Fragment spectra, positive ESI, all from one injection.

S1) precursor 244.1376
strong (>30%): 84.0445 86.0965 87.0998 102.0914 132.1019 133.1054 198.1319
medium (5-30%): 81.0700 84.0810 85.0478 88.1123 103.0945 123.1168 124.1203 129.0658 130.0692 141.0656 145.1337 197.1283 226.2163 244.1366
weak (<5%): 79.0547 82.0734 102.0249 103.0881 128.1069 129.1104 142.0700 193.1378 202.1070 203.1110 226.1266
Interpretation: Mass differences fit CH2O2 to 198.1319. Fragments with one fitting formula: 102.0914 C5H12NO+, 86.0965 C5H12N+, 84.0445 C4H6NO+. Commonly read as 86.0965 (leucine or isoleucine immonium), 84.0445 (glutamate or glutamine fragment), though other structures fit. Ranked ion formulas (unconfirmed): C12H22NO2S+ (64% of fragment height). Top candidate: [M+H]+ of C12H21NO2S. RT = 1.9 min

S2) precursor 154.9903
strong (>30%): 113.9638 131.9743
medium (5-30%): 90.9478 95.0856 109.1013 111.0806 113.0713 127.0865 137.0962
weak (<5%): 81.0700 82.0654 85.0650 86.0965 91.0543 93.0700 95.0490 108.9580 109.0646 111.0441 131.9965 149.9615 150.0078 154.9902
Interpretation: Probably not a sample metabolite as such: iron adduct ion, FeC4H7N2O+. RT = 2.0 min

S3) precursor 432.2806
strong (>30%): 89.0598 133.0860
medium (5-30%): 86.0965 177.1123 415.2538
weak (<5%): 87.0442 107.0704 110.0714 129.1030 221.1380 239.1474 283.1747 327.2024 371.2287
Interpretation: Mass differences fit NH3 to 415.2538. [M+NH4]+ of C18H38O10, probably Nonaethylene glycol, OCCOCCOCCOCCOCCOCCOCCOCCOCCO. Likely class: Organooxygen compounds. RT = 2.0 min.
Ranked candidates for C18H38O10 [M+NH4]+: Nonaethylene glycol, OCCOCCOCCOCCOCCOCCOCCOCCOCCO (88%) | other (12%)

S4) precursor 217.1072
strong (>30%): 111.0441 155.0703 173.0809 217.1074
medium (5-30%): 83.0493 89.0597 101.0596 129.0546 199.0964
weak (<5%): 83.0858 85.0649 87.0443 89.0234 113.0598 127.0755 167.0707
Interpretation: [M+H]+ of C10H16O5; best candidate, uncertain: Lactone G (AA-DEG), O=C1CCCCC(=O)OCCOCCO1. RT = 2.2 min.
Ranked candidates for C10H16O5 [M+H]+: Lactone G (AA-DEG), O=C1CCCCC(=O)OCCOCCO1 (62%) | other (38%)

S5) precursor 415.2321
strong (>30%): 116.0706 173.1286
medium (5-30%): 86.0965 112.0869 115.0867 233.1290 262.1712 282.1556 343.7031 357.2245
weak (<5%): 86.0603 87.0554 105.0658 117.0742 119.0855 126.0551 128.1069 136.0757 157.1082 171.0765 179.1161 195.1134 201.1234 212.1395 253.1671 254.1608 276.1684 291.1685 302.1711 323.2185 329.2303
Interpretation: Fragments with one fitting formula: 116.0706 C5H10NO2+, 112.0869 C5H10N3+, 86.0965 C5H12N+. RT = 2.1 min

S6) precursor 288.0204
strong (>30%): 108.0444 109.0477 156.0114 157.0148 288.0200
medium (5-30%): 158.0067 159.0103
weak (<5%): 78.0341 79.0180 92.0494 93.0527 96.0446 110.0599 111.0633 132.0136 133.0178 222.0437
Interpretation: The ion is C10H11ClN3O3S+. RT = 2.3 min

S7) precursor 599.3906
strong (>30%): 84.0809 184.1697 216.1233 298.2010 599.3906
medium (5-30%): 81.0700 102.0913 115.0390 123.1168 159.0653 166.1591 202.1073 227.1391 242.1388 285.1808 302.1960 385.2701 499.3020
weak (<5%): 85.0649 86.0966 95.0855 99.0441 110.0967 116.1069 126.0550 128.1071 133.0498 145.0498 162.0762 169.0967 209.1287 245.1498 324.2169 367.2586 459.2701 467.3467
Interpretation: Tentative composition C31H55N2O9+. RT = 2.0 min

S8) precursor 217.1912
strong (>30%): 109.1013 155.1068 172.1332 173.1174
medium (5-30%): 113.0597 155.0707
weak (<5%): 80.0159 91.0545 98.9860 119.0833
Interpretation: Mass differences fit C2H7N to 172.1332. The ion is C11H25N2O2+. This scan alone may not settle the call. RT = 2.1 min

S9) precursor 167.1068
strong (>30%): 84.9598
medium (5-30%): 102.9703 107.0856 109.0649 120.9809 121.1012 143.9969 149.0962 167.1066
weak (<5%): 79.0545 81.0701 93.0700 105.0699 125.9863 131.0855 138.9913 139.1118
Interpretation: Mass differences fit H2O to 149.0962, C2H4O2 to 107.0856. Tentative composition C10H15O2+. Possibly formed in the source. Much of the strong signal is not assigned to this ion. RT = 2.2 min

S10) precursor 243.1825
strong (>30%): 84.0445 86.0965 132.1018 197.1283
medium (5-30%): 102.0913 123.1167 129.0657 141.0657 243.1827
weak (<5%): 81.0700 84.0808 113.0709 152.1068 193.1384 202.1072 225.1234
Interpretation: Fragments with one fitting formula: 129.0657 C5H9N2O2+, 86.0965 C5H12N+, 84.0445 C4H6NO+. Commonly read as 86.0965 (leucine or isoleucine immonium), 84.0445 (glutamate or glutamine fragment), though other structures fit. Ranked ion formulas (unconfirmed): C11H23N4O2+ (92% of fragment height). RT = 1.9 min

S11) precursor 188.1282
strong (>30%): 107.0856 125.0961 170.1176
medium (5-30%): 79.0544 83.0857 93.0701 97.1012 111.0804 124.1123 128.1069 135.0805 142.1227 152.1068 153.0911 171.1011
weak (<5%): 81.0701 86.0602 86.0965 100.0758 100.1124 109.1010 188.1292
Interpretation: Mass differences fit H2O to 170.1176, H2O + NH3 to 153.0911, CH2O2 to 142.1227, CH2O2 + H2O to 124.1123. [M+H]+ of C9H17NO3; best candidate, uncertain: 9-amino-9-oxononanoic acid, NC(=O)CCCCCCCC(=O)O. Likely class: Fatty Acyls. RT = 2.0 min.
Ranked candidates for C9H17NO3 [M+H]+: 9-amino-9-oxononanoic acid, NC(=O)CCCCCCCC(=O)O (53%) | 8-amino-7-oxononanoic acid, CC(N)C(=O)CCCCCC(=O)O (7%) | 8-amino-2-methyl-8-oxooctanoic acid, CC(CCCCCC(N)=O)C(=O)O (5%) | other (35%)

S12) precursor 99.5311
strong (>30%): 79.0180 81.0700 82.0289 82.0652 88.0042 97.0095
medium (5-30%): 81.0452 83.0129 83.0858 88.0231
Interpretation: No confident match or formula. RT = 2.1 min

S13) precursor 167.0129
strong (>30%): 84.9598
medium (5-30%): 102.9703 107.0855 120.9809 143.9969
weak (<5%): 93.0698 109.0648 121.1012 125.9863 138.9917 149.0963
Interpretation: Reads as inorganic or metal-containing ion. RT = 2.1 min

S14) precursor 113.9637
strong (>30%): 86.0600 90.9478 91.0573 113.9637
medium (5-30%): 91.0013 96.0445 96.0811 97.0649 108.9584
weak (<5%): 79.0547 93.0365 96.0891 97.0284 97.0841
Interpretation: Unassigned. RT = 2.2 min

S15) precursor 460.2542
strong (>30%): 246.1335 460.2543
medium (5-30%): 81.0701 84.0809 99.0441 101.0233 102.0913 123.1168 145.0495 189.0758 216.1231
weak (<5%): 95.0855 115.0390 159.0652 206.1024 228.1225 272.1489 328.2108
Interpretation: Likely formula C22H37NO9 ([M+H]+, ion C22H38NO9+). RT = 2.1 min.
Ranked candidates for C22H37NO9 [M+H]+: COC(=O)CCC(=O)OC1CC(C)(C)N(CCOC(=O)CCC(=O)OCCO)C(C)(C)C1 (in silico) (20%) | other (80%)

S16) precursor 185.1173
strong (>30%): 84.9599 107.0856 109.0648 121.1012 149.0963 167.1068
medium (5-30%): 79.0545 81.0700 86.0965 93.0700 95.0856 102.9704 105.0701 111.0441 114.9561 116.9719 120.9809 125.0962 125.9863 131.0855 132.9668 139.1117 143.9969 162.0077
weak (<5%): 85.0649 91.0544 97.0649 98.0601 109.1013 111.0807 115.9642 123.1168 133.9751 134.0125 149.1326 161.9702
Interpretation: Mass differences fit H2O to 167.1068, 2 H2O to 149.0963, CH2O2 to 139.1117, CH2O2 + H2O to 121.1012. Fragments with one fitting formula: 121.1012 C9H13+, 109.0648 C7H9O+, 107.0856 C8H11+. RT = 2.2 min

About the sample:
Species: Homo sapiens
MS platform: Q Exactive
Method: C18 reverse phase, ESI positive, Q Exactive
Clinical group: no disease reported
Extract: methanol-water (1:1)
Material: tooth powder
Title: phase2 1000 teeth
Repository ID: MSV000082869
